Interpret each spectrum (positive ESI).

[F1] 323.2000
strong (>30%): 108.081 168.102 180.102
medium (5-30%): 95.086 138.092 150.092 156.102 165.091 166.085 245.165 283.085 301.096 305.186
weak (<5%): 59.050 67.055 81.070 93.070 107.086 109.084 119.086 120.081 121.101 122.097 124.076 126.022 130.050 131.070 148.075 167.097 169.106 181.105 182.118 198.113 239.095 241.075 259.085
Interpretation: Low-mass fragments fit 108.081 C7H10N+, 95.086 C7H11+. tR 2.9 min.

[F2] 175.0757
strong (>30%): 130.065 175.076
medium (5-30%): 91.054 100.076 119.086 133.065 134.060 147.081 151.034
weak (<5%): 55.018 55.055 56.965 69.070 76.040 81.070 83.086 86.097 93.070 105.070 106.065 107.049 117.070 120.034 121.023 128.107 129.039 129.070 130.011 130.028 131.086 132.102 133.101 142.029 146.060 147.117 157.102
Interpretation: Precursor loses CO to 147.081, C2H2O to 133.065. Low-mass fragments fit 131.086 C10H11+, 130.065 C9H8N+, 129.070 C10H9+, 119.086 C9H11+, 117.070 C9H9+, 105.070 C8H9+, 100.076 C5H10NO+, 91.054 C7H7+, 86.097 C5H12N+, 81.070 C6H9+. tR 2.9 min.

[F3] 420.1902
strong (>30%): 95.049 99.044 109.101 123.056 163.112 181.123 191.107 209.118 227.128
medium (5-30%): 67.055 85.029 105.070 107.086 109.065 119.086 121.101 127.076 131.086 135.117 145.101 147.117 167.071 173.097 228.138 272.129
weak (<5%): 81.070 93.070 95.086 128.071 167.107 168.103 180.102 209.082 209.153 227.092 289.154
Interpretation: Low-mass fragments fit 163.112 C11H15O+, 147.117 C11H15+, 145.101 C11H13+, 135.117 C10H15+, 131.086 C10H11+, 127.076 C7H11O2+, 123.056 C6H7N2O+, 121.101 C9H13+, 119.086 C9H11+, 109.101 C8H13+, 109.065 C7H9O+, 107.086 C8H11+, 105.070 C8H9+, 99.044 C5H7O2+, 95.049 C6H7O+, 85.029 C4H5O2+, 67.055 C5H7+. tR 2.9 min.

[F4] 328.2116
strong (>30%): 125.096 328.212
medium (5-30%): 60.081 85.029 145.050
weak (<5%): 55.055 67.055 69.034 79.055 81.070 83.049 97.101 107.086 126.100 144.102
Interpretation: Tentative composition C17H30NO5+. tR 2.9 min.
Peak assignments: 60.081: C3H10N+; 83.049: C5H7O+; 85.029: C4H5O2+; 107.086: C8H11+; 125.096: C8H13O+; 145.050: C6H9O4+; 328.212: C17H30NO5+ (precursor)

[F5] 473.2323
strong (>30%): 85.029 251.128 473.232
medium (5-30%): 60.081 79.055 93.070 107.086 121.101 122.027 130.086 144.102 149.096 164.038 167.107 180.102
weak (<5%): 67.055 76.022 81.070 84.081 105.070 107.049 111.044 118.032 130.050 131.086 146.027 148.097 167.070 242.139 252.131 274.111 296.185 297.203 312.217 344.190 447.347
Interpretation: Tentative composition C22H37N2O7S+. tR 3.0 min.
Ranked candidates for C22H36N2O7S [M+H]+: CCC=CCC=CC(CC(=O)OC(CC(=O)[O-])C[N+](C)(C)C)SCC(NC(C)=O)C(=O)O (in silico) (0.13); not listed (0.87)
Peak assignments: 60.081: C3H10N+; 79.055: C6H7+; 85.029: C4H5O2+; 93.070: C7H9+; 107.086: C8H11+; 121.101: C9H13+; 122.027: C3H8NO2S+; 130.086: C6H12NO2+; 144.102: C7H14NO2+; 149.096: C10H13O+; 164.038: C5H10NO3S+; 167.107: C10H15O2+; 180.102: C10H14NO2+; 251.128: C14H19O4+; 296.185: C16H26NO4+; 473.232: C22H37N2O7S+ (precursor)

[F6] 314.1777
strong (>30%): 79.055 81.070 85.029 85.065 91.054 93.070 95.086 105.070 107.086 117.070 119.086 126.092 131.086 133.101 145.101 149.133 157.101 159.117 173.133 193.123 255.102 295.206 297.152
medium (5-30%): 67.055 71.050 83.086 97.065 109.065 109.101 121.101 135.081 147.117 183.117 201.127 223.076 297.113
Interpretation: Precursor loses NH3 to 297.152. Formula candidates: C16H28NO3S+ (95% of fragment height). If C16H28NO3S+: peaks explained: 297.152 C16H25O3S+, 201.127 C14H17O+, 193.123 C12H17O2+, 183.117 C14H15+, 173.133 C13H17+, 159.117 C12H15+, 157.101 C12H13+, 149.133 C11H17+, 147.117 C11H15+, 145.101 C11H13+, 135.081 C9H11O+, 133.101 C10H13+, 131.086 C10H11+, 126.092 C7H12NO+, 121.101 C9H13+, 119.086 C9H11+, 117.070 C9H9+, 109.101 C8H13+, 109.065 C7H9O+, 107.086 C8H11+, 105.070 C8H9+, 97.065 C6H9O+, 95.086 C7H11+, 93.070 C7H9+, 91.054 C7H7+, 85.065 C5H9O+, 85.029 C4H5O2+, 83.086 C6H11+, 81.070 C6H9+, 79.055 C6H7+, 71.050 C4H7O+, 67.055 C5H7+. tR 3.0 min.

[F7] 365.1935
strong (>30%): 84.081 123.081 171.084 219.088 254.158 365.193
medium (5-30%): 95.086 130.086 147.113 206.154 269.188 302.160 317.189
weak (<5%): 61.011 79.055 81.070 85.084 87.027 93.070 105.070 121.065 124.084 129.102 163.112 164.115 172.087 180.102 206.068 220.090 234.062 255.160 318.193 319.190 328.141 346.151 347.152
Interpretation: Precursor loses CH4S to 317.189. Formula candidates: C16H33N2O3S2+ (92% of fragment height). Top candidate: [M+H]+ of C16H32N2O3S2. If C16H33N2O3S2+: fragment formulas: 317.189 C15H29N2O3S+, 302.160 C15H28NOS2+, 254.158 C14H24NOS+, 219.088 C10H19OS2+, 206.154 C13H20NO+, 171.084 C9H15OS+, 147.113 C6H15N2O2+, 130.086 C6H12NO2+, 129.102 C6H13N2O+, 123.081 C8H11O+, 95.086 C7H11+, 84.081 C5H10N+. tR 3.0 min.

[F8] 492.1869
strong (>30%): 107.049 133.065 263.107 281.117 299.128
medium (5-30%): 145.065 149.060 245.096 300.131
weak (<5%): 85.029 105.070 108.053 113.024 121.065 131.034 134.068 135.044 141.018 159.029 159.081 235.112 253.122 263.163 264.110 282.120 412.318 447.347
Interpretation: [M+NH4]+ of C24H26O10; a weak lead is Enterolactone 3''-glucuronide, O=C1OCC(Cc2cccc(OC3OC(C(=O)O)C(O)C(O)C3O)c2)C1Cc1cccc(O)c1 or something close to it. tR 3.0 min.
Ranked candidates for C24H26O10 [M+NH4]+: Enterolactone 3''-glucuronide, O=C1OCC(Cc2cccc(OC3OC(C(=O)O)C(O)C(O)C3O)c2)C1Cc1cccc(O)c1 (0.26); Enterolactone 3'-glucuronide, O=C1OCC(Cc2cccc(O)c2)C1Cc1cccc(OC2OC(C(=O)O)C(O)C(O)C2O)c1 (0.24); not listed (0.50)
Peak assignments: 107.049: C7H7O+; 133.065: C9H9O+; 145.065: C10H9O+; 149.060: C9H9O2+; 245.096: C18H13O+; 263.107: C18H15O2+; 281.117: C18H17O3+; 299.128: C18H19O4+

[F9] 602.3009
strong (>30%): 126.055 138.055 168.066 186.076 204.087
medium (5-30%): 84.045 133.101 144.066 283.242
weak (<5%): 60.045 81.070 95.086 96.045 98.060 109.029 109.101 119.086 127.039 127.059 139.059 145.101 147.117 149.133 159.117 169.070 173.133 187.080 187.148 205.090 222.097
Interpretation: Tentative composition C29H48NO10S+. tR 3.0 min.
Peak assignments: 84.045: C4H6NO+; 98.060: C5H8NO+; 126.055: C6H8NO2+; 133.101: C10H13+; 138.055: C7H8NO2+; 144.066: C6H10NO3+; 168.066: C8H10NO3+; 186.076: C8H12NO4+; 204.087: C8H14NO5+; 283.242: C21H31+

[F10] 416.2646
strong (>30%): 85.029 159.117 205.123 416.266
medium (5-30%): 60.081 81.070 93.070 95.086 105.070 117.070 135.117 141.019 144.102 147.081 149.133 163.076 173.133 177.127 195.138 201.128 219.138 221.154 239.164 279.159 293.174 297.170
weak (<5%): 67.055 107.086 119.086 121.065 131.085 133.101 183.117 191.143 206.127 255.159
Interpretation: Likely formula C21H37NO7 ([M+H]+, ion C21H38NO7+). tR 3.0 min.
Peak assignments: 60.081: C3H10N+; 67.055: C5H7+; 81.070: C6H9+; 85.029: C4H5O2+; 93.070: C7H9+; 95.086: C7H11+; 105.070: C8H9+; 107.086: C8H11+; 117.070: C9H9+; 119.086: C9H11+; 121.065: C8H9O+; 131.085: C10H11+; 133.101: C10H13+; 135.117: C10H15+; 141.019: C6H5O4+; 144.102: C7H14NO2+; 147.081: C10H11O+; 149.133: C11H17+; 159.117: C12H15+; 163.076: C10H11O2+; 173.133: C13H17+; 177.127: C12H17O+; 183.117: C14H15+; 191.143: C13H19O+; 195.138: C12H19O2+; 201.128: C14H17O+; 205.123: C13H17O2+; 219.138: C14H19O2+; 221.154: C14H21O2+; 239.164: C14H23O3+; 255.159: C14H23O4+; 297.170: C16H25O5+; 416.266: C21H38NO7+ (precursor)

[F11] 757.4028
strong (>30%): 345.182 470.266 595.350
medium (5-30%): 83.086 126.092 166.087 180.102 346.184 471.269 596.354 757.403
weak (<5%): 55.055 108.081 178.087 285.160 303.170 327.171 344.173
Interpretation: Tentative composition C39H57N4O11+. tR 3.1 min.
Peak assignments: 83.086: C6H11+; 126.092: C7H12NO+; 166.087: C9H12NO2+; 180.102: C10H14NO2+; 303.170: C17H23N2O3+; 345.182: C19H25N2O4+; 470.266: C26H36N3O5+; 595.350: C33H47N4O6+; 757.403: C39H57N4O11+ (precursor)

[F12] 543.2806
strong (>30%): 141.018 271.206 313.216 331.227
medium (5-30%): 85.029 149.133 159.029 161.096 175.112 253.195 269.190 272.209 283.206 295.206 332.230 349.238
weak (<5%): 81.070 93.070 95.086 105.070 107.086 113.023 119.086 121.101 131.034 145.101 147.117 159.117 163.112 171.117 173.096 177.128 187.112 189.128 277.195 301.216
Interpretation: [M+H]+ of C27H42O11; a weak lead is Cortolone-3-glucuronide, CC12CC(OC3OC(C(=O)O)C(O)C(O)C3O)CCC1CCC1C2C(=O)CC2(C)C1CCC2(O)C(O)CO or something close to it. tR 3.1 min.
Ranked candidates for C27H42O11 [M+H]+: CC12CCC(OC3OC(C(=O)O)C(O)C(O)C3O)CC1CCC1C2C(=O)CC2(C)C1CCC2(O)C(O)CO (0.23); Cortolone-3-glucuronide, CC12CC(OC3OC(C(=O)O)C(O)C(O)C3O)CCC1CCC1C2C(=O)CC2(C)C1CCC2(O)C(O)CO (0.13); CC12CCC(O)CC1CCC1C2C(O)CC2(C)C1CCC2(O)C(=O)COC1OC(C(=O)O)C(O)C(O)C1O (0.05); not listed (0.59)
Peak assignments: 85.029: C4H5O2+; 95.086: C7H11+; 107.086: C8H11+; 141.018: C6H5O4+; 147.117: C11H15+; 149.133: C11H17+; 159.029: C6H7O5+; 161.096: C11H13O+; 175.112: C12H15O+; 253.195: C19H25+; 269.190: C19H25O+; 271.206: C19H27O+; 283.206: C20H27O+; 295.206: C21H27O+; 313.216: C21H29O2+; 331.227: C21H31O3+; 349.238: C21H33O4+

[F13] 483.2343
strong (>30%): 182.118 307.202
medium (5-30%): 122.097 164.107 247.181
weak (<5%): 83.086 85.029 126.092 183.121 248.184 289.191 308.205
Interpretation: Precursor loses C6H8O6 to 307.202. Low-mass fragments fit 164.107 C10H14NO+, 122.097 C8H12N+. tR 3.1 min.

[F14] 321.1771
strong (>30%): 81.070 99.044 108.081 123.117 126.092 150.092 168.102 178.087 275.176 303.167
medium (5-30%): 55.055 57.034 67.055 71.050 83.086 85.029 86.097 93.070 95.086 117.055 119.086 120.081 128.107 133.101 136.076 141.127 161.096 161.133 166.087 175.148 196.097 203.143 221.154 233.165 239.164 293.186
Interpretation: Precursor loses H2O to 303.167. Low-mass fragments fit 161.133 C12H17+, 150.092 C9H12NO+, 136.076 C8H10NO+, 133.101 C10H13+, 128.107 C7H14NO+, 126.092 C7H12NO+, 123.117 C9H15+, 120.081 C8H10N+, 119.086 C9H11+, 117.055 C5H9O3+, 108.081 C7H10N+, 99.044 C5H7O2+, 95.086 C7H11+, 93.070 C7H9+, 86.097 C5H12N+, 85.029 C4H5O2+, 83.086 C6H11+, 81.070 C6H9+, 71.050 C4H7O+, 67.055 C5H7+, 57.034 C3H5O+, 55.055 C4H7+. Formula candidates: C12H25N4O6+ (87% of fragment height). tR 3.1 min.

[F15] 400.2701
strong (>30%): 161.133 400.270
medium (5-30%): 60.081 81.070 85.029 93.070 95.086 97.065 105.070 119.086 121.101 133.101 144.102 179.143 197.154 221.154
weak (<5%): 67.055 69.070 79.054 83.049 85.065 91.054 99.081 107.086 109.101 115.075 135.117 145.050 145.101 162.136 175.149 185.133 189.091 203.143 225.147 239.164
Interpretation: A weak lead: CAR 14:2;O2, C21H37NO6, [M+H]+. tR 3.1 min.
Peak assignments: 60.081: C3H10N+; 67.055: C5H7+; 69.070: C5H9+; 79.054: C6H7+; 81.070: C6H9+; 85.029: C4H5O2+; 91.054: C7H7+; 93.070: C7H9+; 95.086: C7H11+; 97.065: C6H9O+; 99.081: C6H11O+; 105.070: C8H9+; 119.086: C9H11+; 121.101: C9H13+; 133.101: C10H13+; 135.117: C10H15+; 144.102: C7H14NO2+; 161.133: C12H17+; 179.143: C12H19O+; 189.091: C12H13O2+; 197.154: C12H21O2+; 221.154: C14H21O2+; 239.164: C14H23O3+; 400.270: C21H38NO6+ (precursor)

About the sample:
Organism: Homo sapiens
Mass spectrometer: Q Exactive
Preparation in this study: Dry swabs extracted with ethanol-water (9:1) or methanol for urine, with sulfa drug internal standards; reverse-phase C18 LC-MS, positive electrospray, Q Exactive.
This injection: clinical group: healthy; method: C18 positive ESI, Q Exactive; material: urine; extract: methanol
Study: Amerindians UrbanizationGradient
Repository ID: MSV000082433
